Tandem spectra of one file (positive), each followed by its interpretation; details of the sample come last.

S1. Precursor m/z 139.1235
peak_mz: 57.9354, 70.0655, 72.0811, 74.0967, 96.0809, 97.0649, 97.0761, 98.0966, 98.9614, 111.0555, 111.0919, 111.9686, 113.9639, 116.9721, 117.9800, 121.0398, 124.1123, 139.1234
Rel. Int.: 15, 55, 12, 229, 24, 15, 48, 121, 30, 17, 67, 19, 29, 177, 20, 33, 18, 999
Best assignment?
Tentative composition C8H15N2+. A better scan would help confirm this. Estimated probability 0.71. RT 6.0 min.
Peak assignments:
  139.1234 C8H15N2+ (precursor)
  111.0919 C6H11N2+ (C2H4 lost)
  98.0966 C6H12N+ (C2H3N lost)
  97.0761 C5H9N2+ (C3H6 lost)
  96.0809 C6H10N+ (C2H5N lost)
  74.0967 C4H12N+ (C4H3N lost)
  72.0811 C4H10N+ (C4H5N lost)
  70.0655 C4H8N+ (C4H7N lost)

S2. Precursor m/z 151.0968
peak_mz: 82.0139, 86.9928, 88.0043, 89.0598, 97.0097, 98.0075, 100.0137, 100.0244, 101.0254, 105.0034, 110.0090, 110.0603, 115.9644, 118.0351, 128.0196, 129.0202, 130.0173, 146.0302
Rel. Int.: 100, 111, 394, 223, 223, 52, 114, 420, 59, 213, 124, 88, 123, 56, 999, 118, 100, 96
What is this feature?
Likely formula C6H14O4 ([M+H]+, ion C6H15O4+). Some main peaks are unassigned, so the spectrum may be mixed. RT 6.0 min.

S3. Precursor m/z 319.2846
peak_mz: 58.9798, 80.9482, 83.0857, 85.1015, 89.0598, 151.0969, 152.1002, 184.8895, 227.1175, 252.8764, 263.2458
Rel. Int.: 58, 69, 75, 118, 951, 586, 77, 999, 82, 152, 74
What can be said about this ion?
Composition C18H39O4+; not identified further. Class: Organooxygen compounds. Estimated probability 1.00. RT 6.0 min.
Peak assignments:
  151.0969 C6H15O4+
  85.1015 C6H13+
  83.0857 C6H11+

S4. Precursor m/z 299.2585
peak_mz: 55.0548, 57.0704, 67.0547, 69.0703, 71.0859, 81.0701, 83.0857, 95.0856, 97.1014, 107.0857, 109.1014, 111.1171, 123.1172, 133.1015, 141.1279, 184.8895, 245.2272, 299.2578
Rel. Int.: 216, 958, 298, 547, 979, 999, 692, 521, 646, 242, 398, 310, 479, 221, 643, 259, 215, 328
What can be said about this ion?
Likely formula C18H34O3 ([M+H]+, ion C18H35O3+). Class: Fatty Acyls. Estimated probability 0.82. RT 6.1 min.
Peak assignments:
  299.2578 C18H35O3+ (precursor)
  245.2272 C18H29+ (3 H2O lost)
  141.1279 C9H17O+
  133.1015 C10H13+
  123.1172 C9H15+
  111.1171 C8H15+
  109.1014 C8H13+
  107.0857 C8H11+
  97.1014 C7H13+
  95.0856 C7H11+
  83.0857 C6H11+
  81.0701 C6H9+
  71.0859 C5H11+
  69.0703 C5H9+
  67.0547 C5H7+
  57.0704 C4H9+
  55.0548 C4H7+
Chance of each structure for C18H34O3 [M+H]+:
  9-Oxooctadecanoic acid, CCCCCCCCCC(=O)CCCCCCCC(=O)O, p=46%
  10-Oxooctadecanoic acid, CCCCCCCCC(=O)CCCCCCCCC(=O)O, p=5%
  FA 18:1+1O, CCCCCCCCC1OC1CCCCCCCC(=O)O, p=4%
  other, p=45%

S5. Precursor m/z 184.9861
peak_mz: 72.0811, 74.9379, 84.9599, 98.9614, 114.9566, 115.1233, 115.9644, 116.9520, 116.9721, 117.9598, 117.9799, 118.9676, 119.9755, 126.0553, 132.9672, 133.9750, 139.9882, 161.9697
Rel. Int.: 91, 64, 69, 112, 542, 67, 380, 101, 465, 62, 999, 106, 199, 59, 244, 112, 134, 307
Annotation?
Likely inorganic or metal-containing ion. A better scan would help confirm this. Estimated probability 0.78. RT 6.1 min.

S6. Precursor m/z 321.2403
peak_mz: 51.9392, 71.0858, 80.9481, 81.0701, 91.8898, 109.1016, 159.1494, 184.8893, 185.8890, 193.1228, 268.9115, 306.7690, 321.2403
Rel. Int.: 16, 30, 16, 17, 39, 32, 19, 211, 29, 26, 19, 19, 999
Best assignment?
Composition C18H34NaO3+; not identified further. This ion alone may not settle the call. RT 6.1 min.

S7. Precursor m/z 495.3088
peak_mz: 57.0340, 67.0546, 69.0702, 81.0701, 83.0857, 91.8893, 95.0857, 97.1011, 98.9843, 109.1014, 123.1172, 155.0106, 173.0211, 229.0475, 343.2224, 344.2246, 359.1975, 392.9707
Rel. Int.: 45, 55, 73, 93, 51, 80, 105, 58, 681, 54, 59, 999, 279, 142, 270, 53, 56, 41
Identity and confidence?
Likely formula C24H47O8P ([M+H]+, ion C24H48O8P+). Class: Glycerophospholipids. Estimated probability 0.97. RT 6.1 min.
Peak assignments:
  229.0475 C6H14O7P+
  173.0211 C3H10O6P+
  155.0106 C3H8O5P+
  123.1172 C9H15+
  109.1014 C8H13+
  98.9843 H4O4P+
  97.1011 C7H13+
  95.0857 C7H11+
  83.0857 C6H11+
  81.0701 C6H9+
  69.0702 C5H9+
  67.0546 C5H7+
  57.0340 C3H5O+

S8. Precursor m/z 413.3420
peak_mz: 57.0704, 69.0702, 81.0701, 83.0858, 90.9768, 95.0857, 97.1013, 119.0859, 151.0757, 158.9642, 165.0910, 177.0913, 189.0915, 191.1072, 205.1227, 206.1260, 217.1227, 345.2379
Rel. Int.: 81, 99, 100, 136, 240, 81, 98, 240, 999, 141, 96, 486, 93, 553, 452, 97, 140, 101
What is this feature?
Likely formula C28H44O2 ([M+H]+, ion C28H45O2+). Class: Prenol lipids. Estimated probability 0.75. RT 6.1 min.
Peak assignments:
  217.1227 C14H17O2+
  205.1227 C13H17O2+
  191.1072 C12H15O2+
  189.0915 C12H13O2+
  177.0913 C11H13O2+
  165.0910 C10H13O2+
  151.0757 C9H11O2+
  119.0859 C9H11+
  97.1013 C7H13+
  95.0857 C7H11+
  83.0858 C6H11+
  81.0701 C6H9+
  69.0702 C5H9+
  57.0704 C4H9+
Chance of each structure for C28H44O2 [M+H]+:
  CC(C)=CCCC(C)CCCC(C)=CCCC1(C)CCc2cc(O)c(C)c(C)c2O1, p=29%
  CC(=CCCC1(C)CCc2c(C)c(O)cc(C)c2O1)CCC=C(C)CCCC(C)C, p=14%
  other, p=57%

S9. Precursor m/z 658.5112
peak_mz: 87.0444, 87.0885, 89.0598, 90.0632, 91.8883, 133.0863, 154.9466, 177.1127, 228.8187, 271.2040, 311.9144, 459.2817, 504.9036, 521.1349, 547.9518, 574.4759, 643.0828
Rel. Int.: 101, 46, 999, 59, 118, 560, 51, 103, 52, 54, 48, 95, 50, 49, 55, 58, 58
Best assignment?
Likely formula C33H68O11 ([M+NH4]+, ion C33H72NO11+). A better scan would help confirm this. Estimated probability 0.87. RT 6.2 min.
Peak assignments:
  459.2817 C20H43O11+
  177.1127 C8H17O4+
  133.0863 C6H13O3+
  89.0598 C4H9O2+
  87.0444 C4H7O2+
Chance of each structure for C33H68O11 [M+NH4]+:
  C13-Alcohol-10-ethoxylate, CCCCCCCCCCCCCOCCOCCOCCOCCOCCOCCOCCOCCOCCOCCO, p=30%
  CC(C)CCCCCCCCCCOCCOCCOCCOCCOCCOCCOCCOCCOCCOCCO, p=3%
  other, p=67%

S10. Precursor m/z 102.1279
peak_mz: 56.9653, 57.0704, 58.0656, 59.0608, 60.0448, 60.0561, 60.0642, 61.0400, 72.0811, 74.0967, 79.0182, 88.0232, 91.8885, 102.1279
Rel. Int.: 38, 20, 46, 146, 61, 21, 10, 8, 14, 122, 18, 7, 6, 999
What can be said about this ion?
Composition C6H16N+; not identified further. RT 6.2 min.

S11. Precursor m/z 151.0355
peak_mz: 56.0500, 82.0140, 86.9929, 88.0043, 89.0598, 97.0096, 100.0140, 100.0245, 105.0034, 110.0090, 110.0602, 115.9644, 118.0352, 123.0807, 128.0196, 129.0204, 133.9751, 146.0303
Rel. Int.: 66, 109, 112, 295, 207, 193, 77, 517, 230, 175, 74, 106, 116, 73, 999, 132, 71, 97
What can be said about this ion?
Reads as magnesium adduct ion (MgC5H7N2O2+). A better scan would help confirm this. Estimated probability 0.80. RT 6.2 min.

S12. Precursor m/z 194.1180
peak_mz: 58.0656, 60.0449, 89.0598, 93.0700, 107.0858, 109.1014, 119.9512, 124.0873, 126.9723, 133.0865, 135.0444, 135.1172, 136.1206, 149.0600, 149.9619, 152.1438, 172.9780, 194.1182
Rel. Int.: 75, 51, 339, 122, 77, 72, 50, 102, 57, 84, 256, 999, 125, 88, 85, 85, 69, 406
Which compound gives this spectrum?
Tentative composition C11H16NO2+. Estimated probability 0.80. RT 6.2 min.
Peak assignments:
  194.1182 C11H16NO2+ (precursor)
  149.0600 C9H9O2+ (C2H7N lost)
  135.1172 C10H15+ (CHNO2 lost)
  135.0444 C8H7O2+ (C3H9N lost)
  109.1014 C8H13+ (C3H3NO2 lost)
  107.0858 C8H11+ (C3H5NO2 lost)
  93.0700 C7H9+
  60.0449 C2H6NO+
  58.0656 C3H8N+

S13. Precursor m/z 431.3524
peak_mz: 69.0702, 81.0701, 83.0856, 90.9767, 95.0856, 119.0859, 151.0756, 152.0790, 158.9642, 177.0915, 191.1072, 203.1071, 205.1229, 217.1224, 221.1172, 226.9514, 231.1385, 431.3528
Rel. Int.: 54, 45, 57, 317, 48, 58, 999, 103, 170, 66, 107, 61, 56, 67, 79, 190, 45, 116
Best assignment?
Likely formula C28H46O3 ([M+H]+, ion C28H47O3+). Class: Prenol lipids. Estimated probability 0.75. RT 6.2 min.
Peak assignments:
  431.3528 C28H47O3+ (precursor)
  231.1385 C15H19O2+
  221.1172 C13H17O3+
  217.1224 C14H17O2+
  205.1229 C13H17O2+
  203.1071 C13H15O2+
  191.1072 C12H15O2+
  177.0915 C11H13O2+
  151.0756 C9H11O2+
  119.0859 C9H11+
  95.0856 C7H11+
  83.0856 C6H11+
  81.0701 C6H9+
  69.0702 C5H9+

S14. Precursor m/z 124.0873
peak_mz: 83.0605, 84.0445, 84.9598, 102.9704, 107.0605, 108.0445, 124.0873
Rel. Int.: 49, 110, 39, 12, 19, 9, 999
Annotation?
Tentative composition C6H10N3+. RT 6.2 min.

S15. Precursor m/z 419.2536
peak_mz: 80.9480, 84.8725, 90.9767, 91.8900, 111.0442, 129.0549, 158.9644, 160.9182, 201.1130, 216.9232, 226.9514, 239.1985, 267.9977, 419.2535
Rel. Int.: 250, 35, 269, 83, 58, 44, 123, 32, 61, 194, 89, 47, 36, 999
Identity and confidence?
Low-mass fragments fit 129.0549 C6H9O3+, 111.0442 C6H7O2+. RT 6.2 min.

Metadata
Species: Homo sapiens
MS platform: Q Exactive
Study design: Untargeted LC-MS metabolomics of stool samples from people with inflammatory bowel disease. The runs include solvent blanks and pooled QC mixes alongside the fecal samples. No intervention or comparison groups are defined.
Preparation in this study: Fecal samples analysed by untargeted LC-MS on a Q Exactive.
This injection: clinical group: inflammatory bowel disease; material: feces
Data set: IBD Stool Samples Metabolomics
MassIVE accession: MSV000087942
